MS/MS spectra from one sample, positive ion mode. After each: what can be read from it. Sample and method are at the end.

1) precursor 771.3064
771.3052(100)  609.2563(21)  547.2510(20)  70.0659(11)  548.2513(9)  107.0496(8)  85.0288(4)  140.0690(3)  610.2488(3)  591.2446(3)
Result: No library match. No formula scored well. Mass differences fit C6H10O5 to 609.2563, C6H12O6 to 591.2446. By mass alone: 107.0496 C7H7O+, 85.0288 C4H5O2+, 70.0659 C4H8N+. Retention 10.4 min.

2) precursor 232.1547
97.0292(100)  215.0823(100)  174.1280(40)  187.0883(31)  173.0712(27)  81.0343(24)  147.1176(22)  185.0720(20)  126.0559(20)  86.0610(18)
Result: C11H22NO4+; most likely C11H18O4 as [M+NH4]+. No structure assigned. Retention 10.4 min.

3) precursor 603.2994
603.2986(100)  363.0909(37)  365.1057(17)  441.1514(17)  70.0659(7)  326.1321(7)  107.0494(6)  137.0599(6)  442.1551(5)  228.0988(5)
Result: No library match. No formula scored well. By mass alone: 107.0494 C7H7O+, 70.0659 C4H8N+. Retention 10.4 min.

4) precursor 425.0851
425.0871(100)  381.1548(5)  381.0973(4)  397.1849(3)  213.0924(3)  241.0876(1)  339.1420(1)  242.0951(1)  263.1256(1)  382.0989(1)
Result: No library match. No formula scored well. Mass differences fit CO2 to 381.0973. Retention 10.4 min.

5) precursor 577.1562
313.0714(100)[C17H13O6+]  577.1565(24)[precursor]  283.0609(22)[C16H11O5+]  295.0609(18)[C17H11O5+]  314.0748(18)  559.1464(16)[C27H27O13+ loss of H2O]  284.0677(14)  337.0715(11)[C19H13O6+]  103.0396(9)[C4H7O3+]  271.0609(8)[C15H11O5+]
Result: Tentatively Vitexin 6''-(3-hydroxy-3-methylglutarate), CC(O)(CC(=O)O)CC(=O)OCC1OC(c2c(O)cc(O)c3c(=O)cc(-c4ccc(O)cc4)oc23)C(O)C(O)C1O or a related isomer (C27H28O14, [M+H]+). Retention 10.5 min.
Ranked candidates for C27H28O14 [M+H]+: Vitexin 6''-(3-hydroxy-3-methylglutarate), CC(O)(CC(=O)O)CC(=O)OCC1OC(c2c(O)cc(O)c3c(=O)cc(-c4ccc(O)cc4)oc23)C(O)C(O)C1O: 0.34; none of these: 0.66

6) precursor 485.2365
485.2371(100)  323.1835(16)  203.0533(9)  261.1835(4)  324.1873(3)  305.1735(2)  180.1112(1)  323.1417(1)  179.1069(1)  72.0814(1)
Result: C22H38NaO10+; most likely C22H38O10 as [M+Na]+. No structure assigned. Retention 10.5 min.

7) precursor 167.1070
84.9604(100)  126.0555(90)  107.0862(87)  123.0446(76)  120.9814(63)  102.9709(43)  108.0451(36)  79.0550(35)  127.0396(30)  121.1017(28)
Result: C10H15O2+; most likely C10H14O2 as [M+H]+. No structure assigned. Retention 10.5 min.

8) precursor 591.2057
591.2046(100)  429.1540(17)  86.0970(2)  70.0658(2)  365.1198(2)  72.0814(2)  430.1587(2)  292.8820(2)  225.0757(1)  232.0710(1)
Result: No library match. No formula scored well. Mass differences fit C6H10O5 to 429.1540. By mass alone: 86.0970 C5H12N+, 72.0814 C4H10N+, 70.0658 C4H8N+. Retention 10.5 min.

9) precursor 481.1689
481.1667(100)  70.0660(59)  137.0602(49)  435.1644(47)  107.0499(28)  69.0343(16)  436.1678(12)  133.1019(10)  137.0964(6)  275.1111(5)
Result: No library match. No formula scored well. Mass differences fit CH2O2 to 435.1644. By mass alone: 137.0964 C9H13O+, 133.1019 C10H13+, 107.0499 C7H7O+, 69.0343 C4H5O+. Retention 10.5 min.

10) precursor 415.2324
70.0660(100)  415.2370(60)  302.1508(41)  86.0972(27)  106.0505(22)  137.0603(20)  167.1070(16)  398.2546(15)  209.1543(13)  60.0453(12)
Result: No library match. No formula scored well. By mass alone: 106.0505 C3H8NO3+, 86.0972 C5H12N+. Retention 10.5 min.

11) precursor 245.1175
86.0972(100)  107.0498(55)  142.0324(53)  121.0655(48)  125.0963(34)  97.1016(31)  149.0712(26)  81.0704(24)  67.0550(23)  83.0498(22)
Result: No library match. No formula scored well. By mass alone: 125.0963 C8H13O+, 121.0655 C8H9O+, 107.0498 C7H7O+, 97.1016 C7H13+, 86.0972 C5H12N+, 83.0498 C5H7O+, 81.0704 C6H9+, 67.0550 C5H7+. Retention 10.5 min.

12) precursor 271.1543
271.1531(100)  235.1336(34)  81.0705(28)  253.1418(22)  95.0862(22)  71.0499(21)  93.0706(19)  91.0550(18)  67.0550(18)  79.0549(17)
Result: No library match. No formula scored well. Mass differences fit 2 H2O to 235.1336. By mass alone: 95.0862 C7H11+, 93.0706 C7H9+, 91.0550 C7H7+, 81.0705 C6H9+, 79.0549 C6H7+, 71.0499 C4H7O+, 67.0550 C5H7+. Retention 10.5 min.

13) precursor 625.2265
625.2272(100)[precursor]  205.0477(95)[C9H10NaO4+]  206.0510(9)  429.1531(9)[C21H26NaO8+ loss of C10H12O4]  218.0555(6)  415.1375(6)[C20H24NaO8+]  232.0712(4)  202.0607(2)  430.1544(2)
Result: Ion formula probably C31H38NaO12+. Retention 10.5 min.

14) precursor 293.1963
239.1647(100)[C14H23O3+ loss of 3 H2O]  149.0239(97)  69.0706(75)[C5H9+]  81.0707(71)[C6H9+]  93.0704(68)[C7H9+]  95.0865(61)[C7H11+ loss of C7H18O6]  275.2011(56)  79.0549(55)[C6H7+]  121.0652(51)[C8H9O+ loss of C6H20O5]  67.0550(46)[C5H7+]
Result: C14H29O6+; most likely C14H28O6 as [M+H]+. No structure assigned. Retention 10.5 min.

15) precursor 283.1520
283.1523(100)[precursor]  114.9620(23)  89.0604(20)[C4H9O2+ loss of C9H15NaO3]  133.0866(9)[C6H13O3+ loss of C7H11NaO2]  95.0863(8)[C7H11+ loss of C6H13NaO5]  93.0707(7)[C7H9+ loss of C6H15NaO5]  81.0707(7)[C6H9+]  265.1797(6)  171.0242(5)  247.1699(5)
Result: Ion formula probably C13H24NaO5+. Retention 10.5 min.

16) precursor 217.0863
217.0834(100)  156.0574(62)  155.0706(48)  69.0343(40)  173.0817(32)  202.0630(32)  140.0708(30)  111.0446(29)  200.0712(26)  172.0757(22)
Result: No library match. No formula scored well. By mass alone: 111.0446 C6H7O2+. Retention 10.5 min.

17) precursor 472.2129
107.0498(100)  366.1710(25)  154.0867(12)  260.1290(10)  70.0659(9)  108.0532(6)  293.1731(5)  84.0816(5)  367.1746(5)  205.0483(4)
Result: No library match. No formula scored well. By mass alone: 154.0867 C8H12NO2+, 107.0498 C7H7O+, 84.0816 C5H10N+, 70.0659 C4H8N+. Retention 10.5 min.

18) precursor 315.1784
315.1778(100)[precursor]  227.1185(52)  137.0603(34)[C8H9O2+ loss of C6H19NaO4]  287.1397(26)  107.0496(22)[C7H7O+]  85.0289(22)[C4H5O2+]  259.1447(21)  107.0859(19)[C8H11+]  93.0704(19)[C7H9+]  228.1218(18)
Result: C14H28NaO6+; most likely C14H28O6 as [M+Na]+. No structure assigned. Another ion of the same compound would help confirm this. Retention 10.5 min.

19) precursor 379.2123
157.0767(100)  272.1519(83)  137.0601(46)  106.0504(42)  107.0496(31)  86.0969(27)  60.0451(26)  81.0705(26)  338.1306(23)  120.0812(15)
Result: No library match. No formula scored well. By mass alone: 157.0767 C10H9N2+, 120.0812 C8H10N+, 107.0496 C7H7O+, 106.0504 C3H8NO3+, 86.0969 C5H12N+, 81.0705 C6H9+, 60.0451 C2H6NO+. Retention 10.6 min.

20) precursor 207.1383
84.9605(100)  207.1385(54)[precursor]  143.9972(48)  120.9815(45)  147.1173(42)[C11H15+ loss of C2H4O2]  102.9709(39)  189.1278(33)[C13H17O+ loss of H2O]  105.0706(31)[C8H9+ loss of C5H10O2]  119.0862(28)[C9H11+ loss of C4H8O2]  190.0867(26)
Result: Ion formula C13H19O2+; adduct and structure open. Retention 10.6 min.

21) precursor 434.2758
136.0762(100)[C8H10NO+]  329.1503(54)  107.0497(45)[C7H7O+]  106.0505(32)[C3H8NO3+]  60.0453(16)[C2H6NO+]  380.2438(13)  91.0551(11)[C7H7+]  434.2742(10)[precursor]  119.0498(9)[C8H7O+]  255.1020(8)
Result: C21H40NO8+; most likely C21H39NO8 as [M+H]+. No structure assigned. Retention 10.6 min.

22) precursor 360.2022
137.0600(100)[C8H9O2+]  95.0860(50)[C7H11+]  107.0501(41)[C7H7O+]  105.0702(37)[C8H9+]  121.0292(37)[C7H5O2+]  85.0289(35)[C4H5O2+]  95.0498(35)[C6H7O+]  121.0651(35)[C8H9O+]  179.0710(31)[C10H11O3+ loss of C7H19NO4]  91.0546(30)[C7H7+]
Result: Ion formula probably C17H30NO7+. Retention 10.6 min.

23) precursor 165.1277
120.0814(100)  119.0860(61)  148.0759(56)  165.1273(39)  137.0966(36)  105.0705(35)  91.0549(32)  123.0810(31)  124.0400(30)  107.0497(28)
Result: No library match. No formula scored well. Mass differences fit C2H4 to 137.0966, C3H6 to 123.0810, C2H6O to 119.0860. By mass alone: 137.0966 C9H13O+, 123.0810 C8H11O+, 120.0814 C8H10N+, 119.0860 C9H11+, 107.0497 C7H7O+, 105.0705 C8H9+, 91.0549 C7H7+. Retention 10.6 min.

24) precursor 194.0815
135.1173(100)  93.0706(64)[C7H9+ loss of C3H3NO3]  135.0445(56)[C8H7O2+ loss of C2H5NO]  194.0816(49)[precursor]  81.0707(45)[C6H9+ loss of C4H3NO3]  95.0863(42)[C7H11+ loss of C3HNO3]  107.0862(41)[C8H11+ loss of C2HNO3]  98.0608(38)[C5H8NO+ loss of C5H4O2]  89.0605(33)[C4H9O2+ loss of C6H3NO]  177.1276(33)
Result: Ion formula probably C10H12NO3+. Retention 10.6 min.

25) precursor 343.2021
255.1019(100)[C16H15O3+ loss of C4H12N2]  205.0714(69)  327.2015(58)  89.0605(58)  137.0602(42)[C8H9O2+]  127.0395(37)[C6H7O3+]  177.0554(36)[C10H9O3+ loss of C10H18N2]  85.0290(34)[C4H5O2+]  89.1081(32)[C4H13N2+]  95.0865(26)[C7H11+]
Result: Ion formula probably C20H27N2O3+. A better scan would help confirm this. Retention 10.6 min.

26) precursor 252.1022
146.0605(100)[C9H8NO+ loss of C7H6O]  107.0498(96)[C7H7O+ loss of C9H7NO]  98.9849(11)  147.0639(11)  252.1045(10)[precursor]  108.0531(8)  235.1314(4)  81.0707(2)  93.0706(2)  104.1076(2)
Result: C16H14NO2+; most likely C16H13NO2 as [M+H]+. No structure assigned. Retention 10.6 min.
Ranked candidates for C16H13NO2 [M+H]+: 1-[(4-hydroxyphenyl)methyl]indole-3-carbaldehyde, O=Cc1cn(Cc2ccc(O)cc2)c2ccccc12: 0.10; none of these: 0.90

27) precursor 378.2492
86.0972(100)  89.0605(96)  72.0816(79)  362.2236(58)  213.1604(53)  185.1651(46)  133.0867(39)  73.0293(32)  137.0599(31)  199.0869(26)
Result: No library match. Ranked ion formulas (unconfirmed): C18H36NO7+ (score 0.53, explains 46%). If C18H36NO7+: fragment formulas: 137.0599 C8H9O2+, 133.0867 C6H13O3+, 89.0605 C4H9O2+, 73.0293 C3H5O2+. Retention 10.6 min.

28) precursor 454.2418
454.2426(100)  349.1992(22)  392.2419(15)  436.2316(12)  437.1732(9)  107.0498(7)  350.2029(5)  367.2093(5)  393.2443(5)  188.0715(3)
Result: C21H37NNaO8+; most likely C21H37NO8 as [M+Na]+. No structure assigned. Retention 10.6 min.

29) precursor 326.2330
326.2335(100)[precursor]  98.9849(85)  308.2227(61)[C18H30NO3+ loss of H2O]  290.2122(32)[C18H28NO2+ loss of 2 H2O]  174.9925(18)  125.0967(15)[C8H13O+]  309.2286(14)  137.0601(12)[C8H9O2+ loss of C10H23NO2]  80.0502(9)[C5H6N+]  251.0008(9)
Result: C18H32NO4+; most likely C18H31NO4 as [M+H]+. No structure assigned. Retention 10.6 min.
Ranked candidates for C18H31NO4 [M+H]+: 8-[3-(7-carboxyheptyl)-1H-azirin-2-yl]octanoic acid, O=C(O)CCCCCCCC1=C(CCCCCCCC(=O)O)N1: 0.09; 10-Nitrolinoleic acid, CCCCCC=CCC(=CCCCCCCCC(=O)O)[N+](=O)[O-]: 0.04; none of these: 0.87

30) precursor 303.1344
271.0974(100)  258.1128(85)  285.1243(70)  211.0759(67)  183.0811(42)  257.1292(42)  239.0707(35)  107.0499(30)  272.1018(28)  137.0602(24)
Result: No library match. No formula scored well. Mass differences fit H2O to 285.1243, CH3NO to 258.1128, CH2O2 to 257.1292. By mass alone: 107.0499 C7H7O+. Retention 10.6 min.

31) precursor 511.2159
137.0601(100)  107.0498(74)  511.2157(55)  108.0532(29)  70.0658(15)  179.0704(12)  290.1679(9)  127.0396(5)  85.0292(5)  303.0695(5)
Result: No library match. No formula scored well. By mass alone: 127.0396 C6H7O3+, 107.0498 C7H7O+, 85.0292 C4H5O2+, 70.0658 C4H8N+. Retention 10.6 min.

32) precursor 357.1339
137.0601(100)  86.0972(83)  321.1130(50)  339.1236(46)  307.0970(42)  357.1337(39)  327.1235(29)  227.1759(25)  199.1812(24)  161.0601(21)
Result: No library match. Ranked ion formulas (unconfirmed): C12H25N2O8S+ (score 0.24, explains 88%). Mass differences fit H2O to 339.1236, CH2O to 327.1235, 2 H2O to 321.1130. By mass alone: 86.0972 C5H12N+. Retention 10.7 min.

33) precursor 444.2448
73.0292(100)[C3H5O2+]  444.2448(27)[precursor]  89.0604(23)[C4H9O2+]  371.2286(13)[C16H35O9+ loss of C2H3NO2]  133.0864(11)[C6H13O3+]  399.2238(10)[C17H35O10+ loss of CH3NO]  177.1125(4)[C8H17O4+]  189.0527(4)  205.1074(3)  74.0325(3)
Result: C18H38NO11+; most likely C18H34O11 as [M+NH4]+. No structure assigned. Retention 10.7 min.
Ranked candidates for C18H34O11 [M+NH4]+: O=C(O)CCOCCOCCOCCOCCOCCOCCOCCC(=O)O: 0.15; O=COCCOCCOCCOCCOCCOCCOCCOCCOC=O (in silico): 0.14; none of these: 0.71

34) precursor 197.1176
179.1060(100)  180.1013(98)  197.1176(91)[precursor]  135.1174(76)[C10H15+ loss of CH2O3]  109.1018(66)[C8H13+ loss of C3H4O3]  137.0599(59)[C8H9O2+ loss of C3H8O]  81.0706(56)[C6H9+ loss of C5H8O3]  133.1015(54)[C10H13+ loss of CH2O2 + H2O]  152.1073(53)  109.0654(45)[C7H9O+ loss of C4H8O2]
Result: C11H17O3+; most likely C11H16O3 as [M+H]+. No structure assigned. Retention 10.7 min.
Ranked candidates for C11H16O3 [M+H]+: Loliolide, CC1(C)CC(O)CC2(C)OC(=O)C=C12: 0.34; none of these: 0.66

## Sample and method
Species: Cyrtopodium glutiniferum
Mass spectrometer: Q Exactive Plus
Study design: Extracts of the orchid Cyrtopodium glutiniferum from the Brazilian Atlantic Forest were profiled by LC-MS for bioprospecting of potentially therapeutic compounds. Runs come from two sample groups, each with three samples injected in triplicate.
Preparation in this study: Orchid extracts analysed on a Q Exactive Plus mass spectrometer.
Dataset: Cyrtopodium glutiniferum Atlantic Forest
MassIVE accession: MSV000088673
